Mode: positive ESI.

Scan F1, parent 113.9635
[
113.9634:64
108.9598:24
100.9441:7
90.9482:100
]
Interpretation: Reads as iron adduct ion (FeC2H4NO+). RT 10.9 min.

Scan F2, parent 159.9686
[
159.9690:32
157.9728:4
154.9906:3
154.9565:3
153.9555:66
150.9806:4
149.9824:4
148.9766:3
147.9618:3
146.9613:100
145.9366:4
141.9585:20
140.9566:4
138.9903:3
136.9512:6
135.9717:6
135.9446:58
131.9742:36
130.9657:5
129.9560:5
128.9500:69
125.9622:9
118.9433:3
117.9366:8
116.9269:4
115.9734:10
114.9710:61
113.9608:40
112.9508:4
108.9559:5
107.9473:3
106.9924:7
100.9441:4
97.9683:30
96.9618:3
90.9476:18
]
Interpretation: Reads as inorganic or metal-containing ion. RT 10.9 min.

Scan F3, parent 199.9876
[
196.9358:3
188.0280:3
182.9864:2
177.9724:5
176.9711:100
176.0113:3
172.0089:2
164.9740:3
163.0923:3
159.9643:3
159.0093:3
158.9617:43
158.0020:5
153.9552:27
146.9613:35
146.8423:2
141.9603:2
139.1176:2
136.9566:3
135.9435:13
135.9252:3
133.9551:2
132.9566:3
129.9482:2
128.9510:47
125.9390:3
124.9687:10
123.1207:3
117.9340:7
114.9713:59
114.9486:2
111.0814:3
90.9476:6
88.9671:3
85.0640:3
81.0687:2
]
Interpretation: Reads as inorganic or metal-containing ion. RT 11.0 min.

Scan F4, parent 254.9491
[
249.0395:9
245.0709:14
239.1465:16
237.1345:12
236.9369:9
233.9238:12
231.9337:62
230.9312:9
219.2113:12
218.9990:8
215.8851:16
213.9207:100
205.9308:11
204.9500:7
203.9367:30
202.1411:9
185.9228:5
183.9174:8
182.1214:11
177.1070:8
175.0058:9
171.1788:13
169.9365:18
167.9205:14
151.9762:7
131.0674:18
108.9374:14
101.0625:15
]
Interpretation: Ion formula probably C7H6Cl3N2O2+. This scan alone may not settle the call. Much of the strong signal is not assigned to this ion. RT 11.0 min.

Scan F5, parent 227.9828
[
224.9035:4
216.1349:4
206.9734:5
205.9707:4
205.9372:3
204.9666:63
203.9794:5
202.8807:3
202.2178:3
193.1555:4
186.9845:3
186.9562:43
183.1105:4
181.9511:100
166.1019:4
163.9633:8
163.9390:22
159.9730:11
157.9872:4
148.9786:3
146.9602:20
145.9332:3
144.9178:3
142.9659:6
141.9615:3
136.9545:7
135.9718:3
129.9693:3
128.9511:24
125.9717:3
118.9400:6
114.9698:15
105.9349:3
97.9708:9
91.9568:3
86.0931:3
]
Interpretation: Reads as inorganic or metal-containing ion. RT 11.0 min.

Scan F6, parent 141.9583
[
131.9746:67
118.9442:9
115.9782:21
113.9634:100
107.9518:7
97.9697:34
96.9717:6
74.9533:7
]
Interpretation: Reads as inorganic or metal-containing ion. RT 11.1 min.

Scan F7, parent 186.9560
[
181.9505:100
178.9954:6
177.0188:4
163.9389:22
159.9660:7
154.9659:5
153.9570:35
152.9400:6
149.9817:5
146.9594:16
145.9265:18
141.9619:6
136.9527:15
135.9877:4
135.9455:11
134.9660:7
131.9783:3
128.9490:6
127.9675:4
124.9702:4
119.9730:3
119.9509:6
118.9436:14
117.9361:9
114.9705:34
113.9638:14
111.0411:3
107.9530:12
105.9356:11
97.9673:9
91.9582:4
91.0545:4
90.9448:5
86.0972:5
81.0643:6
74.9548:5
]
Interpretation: Reads as inorganic or metal-containing ion. RT 11.2 min.

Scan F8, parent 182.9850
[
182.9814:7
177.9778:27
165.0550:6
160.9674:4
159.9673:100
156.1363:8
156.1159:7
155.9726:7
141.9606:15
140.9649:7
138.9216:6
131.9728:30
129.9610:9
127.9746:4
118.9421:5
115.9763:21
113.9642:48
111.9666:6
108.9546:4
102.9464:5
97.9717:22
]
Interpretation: Reads as inorganic or metal-containing ion. RT 11.3 min.

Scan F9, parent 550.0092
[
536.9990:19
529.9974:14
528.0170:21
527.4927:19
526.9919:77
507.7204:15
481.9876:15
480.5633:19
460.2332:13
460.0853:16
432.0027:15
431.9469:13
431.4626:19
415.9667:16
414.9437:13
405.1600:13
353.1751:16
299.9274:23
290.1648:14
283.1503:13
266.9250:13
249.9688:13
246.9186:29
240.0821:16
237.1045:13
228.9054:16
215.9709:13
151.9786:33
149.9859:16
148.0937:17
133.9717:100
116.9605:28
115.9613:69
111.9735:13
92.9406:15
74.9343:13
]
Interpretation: Reads as inorganic or metal-containing ion. This scan alone may not settle the call. RT 11.3 min.

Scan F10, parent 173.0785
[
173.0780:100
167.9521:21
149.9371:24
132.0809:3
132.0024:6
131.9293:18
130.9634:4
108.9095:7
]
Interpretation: Ion formula probably C6H14NaO4+. This scan alone may not settle the call. RT 11.3 min.

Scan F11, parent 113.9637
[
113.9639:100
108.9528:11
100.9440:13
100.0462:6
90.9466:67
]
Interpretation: Reads as iron adduct ion (FeC2H4NO+). This scan alone may not settle the call. RT 11.4 min.

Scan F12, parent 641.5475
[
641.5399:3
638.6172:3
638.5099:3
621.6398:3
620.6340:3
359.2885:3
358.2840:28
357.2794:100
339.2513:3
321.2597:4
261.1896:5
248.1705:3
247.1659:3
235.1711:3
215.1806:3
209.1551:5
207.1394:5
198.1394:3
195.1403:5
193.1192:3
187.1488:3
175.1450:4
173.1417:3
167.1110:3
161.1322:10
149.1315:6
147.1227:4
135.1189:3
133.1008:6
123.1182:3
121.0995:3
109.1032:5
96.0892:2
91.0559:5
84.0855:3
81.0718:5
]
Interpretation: By mass alone: 161.1322 C12H17+, 133.1008 C10H13+. RT 11.8 min.

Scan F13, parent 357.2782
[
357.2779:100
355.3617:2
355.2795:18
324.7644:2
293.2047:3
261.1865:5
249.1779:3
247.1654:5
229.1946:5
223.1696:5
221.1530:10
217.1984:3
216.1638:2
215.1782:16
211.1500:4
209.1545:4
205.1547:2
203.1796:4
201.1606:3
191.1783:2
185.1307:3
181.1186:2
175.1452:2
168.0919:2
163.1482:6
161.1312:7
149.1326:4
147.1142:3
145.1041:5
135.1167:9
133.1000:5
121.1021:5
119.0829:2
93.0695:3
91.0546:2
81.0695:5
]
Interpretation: By mass alone: 163.1482 C12H19+, 135.1167 C10H15+, 81.0695 C6H9+. RT 11.8 min.

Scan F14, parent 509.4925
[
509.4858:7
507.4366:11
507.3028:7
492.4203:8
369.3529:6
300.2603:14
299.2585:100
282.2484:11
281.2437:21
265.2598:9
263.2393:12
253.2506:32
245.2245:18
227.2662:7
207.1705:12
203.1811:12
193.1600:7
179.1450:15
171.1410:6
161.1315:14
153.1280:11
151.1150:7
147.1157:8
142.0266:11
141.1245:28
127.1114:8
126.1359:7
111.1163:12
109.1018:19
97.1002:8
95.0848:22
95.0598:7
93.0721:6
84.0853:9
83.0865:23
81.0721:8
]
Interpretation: Ion formula probably C33H65O3+. RT 11.9 min.

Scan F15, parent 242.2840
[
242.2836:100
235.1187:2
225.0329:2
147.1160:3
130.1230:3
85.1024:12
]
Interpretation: The ion is C16H36N+. RT 12.1 min.

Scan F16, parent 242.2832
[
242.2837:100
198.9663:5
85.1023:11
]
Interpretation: The ion is C16H36N+. This scan alone may not settle the call. RT 12.3 min.

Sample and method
Source: Homo sapiens
Instrument: maXis
Sample: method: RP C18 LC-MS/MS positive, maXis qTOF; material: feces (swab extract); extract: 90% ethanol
Title: AMG 500 antibiotics 09222016
MassIVE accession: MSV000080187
